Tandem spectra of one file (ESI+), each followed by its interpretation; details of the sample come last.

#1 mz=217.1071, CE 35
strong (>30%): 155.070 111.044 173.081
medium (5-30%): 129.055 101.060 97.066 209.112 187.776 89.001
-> Tentatively Lactone G (AA-DEG), O=C1CCCCC(=O)OCCOCCO1 (C10H16O5, [M+H]+). This scan alone may not settle the call. Confidence 0.63. RT = 5.7 min.
Ranked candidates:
Lactone G (AA-DEG), O=C1CCCCC(=O)OCCOCCO1 as [M+H]+, p=0.63
bis(2-hydroxyethyl) hexanedioate, O=C(CCCCC(=O)OCCO)OCCO as [M+H-H2O]+, p=0.06
6-[2-(2-hydroxyethoxy)ethoxy]-6-oxohexanoic acid, O=C(O)CCCCC(=O)OCCOCCO as [M+H-H2O]+, p=0.05
none of these, p=0.26
Peak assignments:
173.081 C8H13O4+ (loss of C2H4O)
155.070 C8H11O3+ (loss of C2H6O2)
129.055 C6H9O3+ (loss of C4H8O2)
111.044 C6H7O2+
101.060 C5H9O2+
97.066 C6H9O+

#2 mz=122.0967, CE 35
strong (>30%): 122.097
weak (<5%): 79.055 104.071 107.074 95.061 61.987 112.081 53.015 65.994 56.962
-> Ion C8H12N+, likely [M+H]+ of C8H11N; structure open. RT = 5.7 min

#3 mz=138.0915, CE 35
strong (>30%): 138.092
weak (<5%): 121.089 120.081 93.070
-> Ion C8H12NO+, likely [M+H]+ of C8H11NO; structure open. Confidence 0.88. RT = 5.7 min.
Ranked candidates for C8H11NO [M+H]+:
CC1=CCC(C=NO)=CC1, p=0.08
Phenylethanolamine, NCC(O)c1ccccc1, p=0.05
N-methyl-N-(4-methylphenyl)hydroxylamine, Cc1ccc(N(C)O)cc1, p=0.05
none of these, p=0.82
Peak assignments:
138.092 C8H12NO+ (precursor)
120.081 C8H10N+ (loss of H2O)
93.070 C7H9+ (loss of CH3NO)

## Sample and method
Organism: Mus musculus
MS platform: Thermo Q Exactive Orbitrap
Preparation in this study: Cells rinsed in ice-cold ammonium acetate, extracted with 80% methanol, dried, resuspended in water/acetonitrile; ZIC-pHILIC HILIC column, Q-Exactive, polarity switching, MS1 resolution 70,000.
Treatment: IL-2 and IL-15 stimulation
Material: primary NK cells from spleen
Title: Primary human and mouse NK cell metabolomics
